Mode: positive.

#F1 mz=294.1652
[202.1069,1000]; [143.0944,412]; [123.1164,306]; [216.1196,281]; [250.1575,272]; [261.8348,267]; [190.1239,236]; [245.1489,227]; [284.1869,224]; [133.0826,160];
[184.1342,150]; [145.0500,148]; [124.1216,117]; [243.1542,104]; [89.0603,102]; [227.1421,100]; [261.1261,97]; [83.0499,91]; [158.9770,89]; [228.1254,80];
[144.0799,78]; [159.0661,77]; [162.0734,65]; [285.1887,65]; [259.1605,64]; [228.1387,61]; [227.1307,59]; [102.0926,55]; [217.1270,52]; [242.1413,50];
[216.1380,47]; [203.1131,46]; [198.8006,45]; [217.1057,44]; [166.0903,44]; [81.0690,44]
Mass differences fit C6H6 to 216.1196. By mass alone: 102.0926 C5H12NO+, 89.0603 C4H9O2+. Eluted at 778 s.

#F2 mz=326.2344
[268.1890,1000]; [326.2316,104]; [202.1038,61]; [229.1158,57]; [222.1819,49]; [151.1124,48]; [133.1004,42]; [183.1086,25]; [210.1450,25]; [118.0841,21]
Formula candidates: C18H32NO4+ 0.43. Eluted at 780 s.

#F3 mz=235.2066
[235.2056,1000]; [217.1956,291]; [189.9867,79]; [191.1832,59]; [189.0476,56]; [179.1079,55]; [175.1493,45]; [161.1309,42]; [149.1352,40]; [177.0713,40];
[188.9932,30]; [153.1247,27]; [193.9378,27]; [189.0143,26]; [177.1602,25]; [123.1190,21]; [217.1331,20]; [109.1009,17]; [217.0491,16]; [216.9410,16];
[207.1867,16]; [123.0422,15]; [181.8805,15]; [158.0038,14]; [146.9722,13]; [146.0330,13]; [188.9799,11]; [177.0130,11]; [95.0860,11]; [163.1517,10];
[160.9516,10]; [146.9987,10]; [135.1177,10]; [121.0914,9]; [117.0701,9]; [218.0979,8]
The ion is C16H27O+. Eluted at 785 s.

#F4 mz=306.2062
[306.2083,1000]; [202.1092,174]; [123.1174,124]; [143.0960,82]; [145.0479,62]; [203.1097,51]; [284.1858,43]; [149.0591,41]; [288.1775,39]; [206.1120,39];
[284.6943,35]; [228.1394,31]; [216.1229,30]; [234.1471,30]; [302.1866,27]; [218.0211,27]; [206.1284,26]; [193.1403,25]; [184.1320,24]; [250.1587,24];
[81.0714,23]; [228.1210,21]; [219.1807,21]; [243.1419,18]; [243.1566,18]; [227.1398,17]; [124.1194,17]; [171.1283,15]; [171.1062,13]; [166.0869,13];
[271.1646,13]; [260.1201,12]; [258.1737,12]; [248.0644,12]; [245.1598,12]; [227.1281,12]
Tentative composition C18H28NO3+. Eluted at 786 s.

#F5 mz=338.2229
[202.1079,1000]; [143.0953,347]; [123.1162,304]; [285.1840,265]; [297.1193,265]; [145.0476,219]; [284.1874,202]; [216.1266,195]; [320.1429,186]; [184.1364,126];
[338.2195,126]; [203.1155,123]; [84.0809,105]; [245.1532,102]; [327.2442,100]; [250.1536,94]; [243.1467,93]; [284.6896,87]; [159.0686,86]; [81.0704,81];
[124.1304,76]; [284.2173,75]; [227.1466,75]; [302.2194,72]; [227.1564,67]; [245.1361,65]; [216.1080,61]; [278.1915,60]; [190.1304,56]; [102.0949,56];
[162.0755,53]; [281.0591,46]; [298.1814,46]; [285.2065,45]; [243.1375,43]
By mass alone: 84.0809 C5H10N+, 81.0704 C6H9+. Eluted at 787 s.

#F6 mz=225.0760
[207.0643,1000] [C11H11O4+ loss of H2O]; [175.0388,243] [C10H7O3+ loss of CH6O2]; [225.0741,156] [C11H13O5+ (precursor)]; [209.0295,91]; [147.0434,69] [C9H7O2+ coumaroyl acylium]; [197.1290,50]; [123.0011,43]; [151.0339,42]; [192.0404,36]; [179.1164,35];
[183.9682,28]; [207.1524,25]; [179.0644,24]; [155.0711,23]
[M+H]+ of C11H12O5, probably Sinapic acid, COc1cc(C=CC(=O)O)cc(OC)c1O. Class: Cinnamic acids and derivatives. Eluted at 788 s.
Ranked candidates for C11H12O5 [M+H]+: 88% Sinapic acid, COc1cc(C=CC(=O)O)cc(OC)c1O; 12% other

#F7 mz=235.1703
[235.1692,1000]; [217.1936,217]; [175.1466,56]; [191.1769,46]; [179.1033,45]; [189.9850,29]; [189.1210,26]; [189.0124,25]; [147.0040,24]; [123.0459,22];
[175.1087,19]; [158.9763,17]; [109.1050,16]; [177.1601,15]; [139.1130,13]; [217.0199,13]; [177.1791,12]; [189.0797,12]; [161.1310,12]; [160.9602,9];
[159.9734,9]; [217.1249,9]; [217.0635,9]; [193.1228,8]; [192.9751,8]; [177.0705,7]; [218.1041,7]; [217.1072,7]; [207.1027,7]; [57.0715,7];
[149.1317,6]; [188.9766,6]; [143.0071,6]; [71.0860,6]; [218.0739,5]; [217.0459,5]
Tentative composition C15H23O2+. Eluted at 788 s.

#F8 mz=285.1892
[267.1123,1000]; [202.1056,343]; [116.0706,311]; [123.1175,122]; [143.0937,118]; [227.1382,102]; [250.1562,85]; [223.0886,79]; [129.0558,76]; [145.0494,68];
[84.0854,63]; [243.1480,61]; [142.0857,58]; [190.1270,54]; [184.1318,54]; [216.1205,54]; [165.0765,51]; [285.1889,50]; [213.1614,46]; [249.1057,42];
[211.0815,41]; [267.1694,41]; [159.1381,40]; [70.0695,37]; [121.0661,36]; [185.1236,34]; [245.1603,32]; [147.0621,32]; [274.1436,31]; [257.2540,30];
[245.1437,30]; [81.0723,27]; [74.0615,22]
By mass alone: 123.1175 C9H15+, 116.0706 C5H10NO2+. Eluted at 789 s.

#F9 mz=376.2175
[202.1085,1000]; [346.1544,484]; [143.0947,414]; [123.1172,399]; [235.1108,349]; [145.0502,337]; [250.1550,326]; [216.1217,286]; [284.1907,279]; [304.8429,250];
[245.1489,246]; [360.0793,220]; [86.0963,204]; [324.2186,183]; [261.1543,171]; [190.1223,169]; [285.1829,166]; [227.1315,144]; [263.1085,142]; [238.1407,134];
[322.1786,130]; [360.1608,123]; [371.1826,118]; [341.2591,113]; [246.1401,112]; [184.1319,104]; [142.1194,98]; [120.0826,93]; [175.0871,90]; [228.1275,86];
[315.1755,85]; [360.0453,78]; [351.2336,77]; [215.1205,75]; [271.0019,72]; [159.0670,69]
By mass alone: 123.1172 C9H15+, 86.0963 C5H12N+. Eluted at 796 s.

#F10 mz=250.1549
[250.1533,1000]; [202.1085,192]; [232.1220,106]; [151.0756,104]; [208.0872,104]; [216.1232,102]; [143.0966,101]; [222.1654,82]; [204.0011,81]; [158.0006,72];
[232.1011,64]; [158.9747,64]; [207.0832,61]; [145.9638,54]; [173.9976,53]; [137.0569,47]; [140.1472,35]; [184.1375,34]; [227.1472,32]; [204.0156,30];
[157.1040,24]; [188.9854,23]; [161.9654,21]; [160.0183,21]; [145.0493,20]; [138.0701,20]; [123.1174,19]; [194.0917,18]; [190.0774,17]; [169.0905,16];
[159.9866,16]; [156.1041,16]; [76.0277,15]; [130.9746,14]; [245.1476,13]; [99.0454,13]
By mass alone: 123.1174 C9H15+, 99.0454 C5H7O2+. Eluted at 800 s.

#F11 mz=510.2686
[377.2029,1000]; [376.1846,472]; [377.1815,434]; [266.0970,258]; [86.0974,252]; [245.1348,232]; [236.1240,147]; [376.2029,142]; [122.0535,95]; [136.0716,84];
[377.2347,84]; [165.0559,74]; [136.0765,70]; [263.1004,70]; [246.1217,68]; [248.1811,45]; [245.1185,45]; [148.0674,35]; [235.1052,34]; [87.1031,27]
Tentative composition C24H37N4O8+. The selected precursor is its M+1 isotope peak. Eluted at 806 s.

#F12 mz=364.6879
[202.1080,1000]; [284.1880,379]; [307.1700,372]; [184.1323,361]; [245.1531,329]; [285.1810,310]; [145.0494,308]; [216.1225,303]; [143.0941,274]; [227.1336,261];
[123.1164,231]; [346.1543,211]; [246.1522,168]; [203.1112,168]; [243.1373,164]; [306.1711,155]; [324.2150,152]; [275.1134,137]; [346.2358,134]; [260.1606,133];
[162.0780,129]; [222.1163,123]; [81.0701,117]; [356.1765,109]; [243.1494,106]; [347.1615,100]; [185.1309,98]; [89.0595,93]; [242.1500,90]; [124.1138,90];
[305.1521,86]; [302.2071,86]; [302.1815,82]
By mass alone: 89.0595 C4H9O2+, 81.0701 C6H9+. Eluted at 814 s.

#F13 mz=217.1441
[199.1337,1000] [C11H19O3+ loss of H2O]; [125.0968,179] [C8H13O+ loss of C3H8O3]; [153.0922,148] [C9H13O2+ loss of C2H8O2]; [217.1464,95] [C11H21O4+ (precursor)]; [135.0813,90] [C9H11O+ loss of C2H10O3]; [171.1028,80] [C9H15O3+ loss of C2H6O]; [171.1378,68] [C10H19O2+ loss of CH2O2]; [111.1183,60] [C8H15+]; [97.1009,50] [C7H13+]; [173.0836,31];
[107.0859,27]; [129.1280,22]
Tentatively azelaic acid monoethyl ester, CCOC(=O)CCCCCCCC(=O)O (C11H20O4, [M+H]+). Eluted at 819 s.
Ranked candidates for C11H20O4 [M+H]+: 66% azelaic acid monoethyl ester, CCOC(=O)CCCCCCCC(=O)O; 34% other

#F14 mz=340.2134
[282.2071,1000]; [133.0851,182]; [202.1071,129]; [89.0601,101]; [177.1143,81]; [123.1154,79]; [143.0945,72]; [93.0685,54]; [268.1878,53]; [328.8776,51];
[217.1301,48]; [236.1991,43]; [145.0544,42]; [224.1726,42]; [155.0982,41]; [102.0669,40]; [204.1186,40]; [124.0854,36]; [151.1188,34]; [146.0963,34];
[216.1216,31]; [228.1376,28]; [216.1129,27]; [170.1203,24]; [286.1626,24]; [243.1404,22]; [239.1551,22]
By mass alone: 89.0601 C4H9O2+. Formula candidates: C18H30NO5+ 0.41. Eluted at 819 s.

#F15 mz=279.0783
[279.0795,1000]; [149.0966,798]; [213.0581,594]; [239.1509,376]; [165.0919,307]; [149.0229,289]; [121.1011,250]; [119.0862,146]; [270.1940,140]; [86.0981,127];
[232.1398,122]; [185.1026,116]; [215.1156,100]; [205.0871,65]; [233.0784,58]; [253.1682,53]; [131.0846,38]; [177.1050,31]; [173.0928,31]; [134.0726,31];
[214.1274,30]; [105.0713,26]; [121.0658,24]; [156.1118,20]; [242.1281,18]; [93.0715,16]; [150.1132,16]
By mass alone: 121.1011 C9H13+, 119.0862 C9H11+. Eluted at 823 s.

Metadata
Species: Aspergillus sydowii
Acquired on: TripleTOF 5600
Sample metadata: treatment: 1 M NaCl (optimal); strain: EXF-12860; method: TripleTOF 5600+ positive, Phenyl-Hexyl nanoLC; material: culture supernatant; time: 4 days
Title: Untargeted Metabolomics of cell-free extracts from Aspergillus sydowii grown under low- and high-salt conditions
Repository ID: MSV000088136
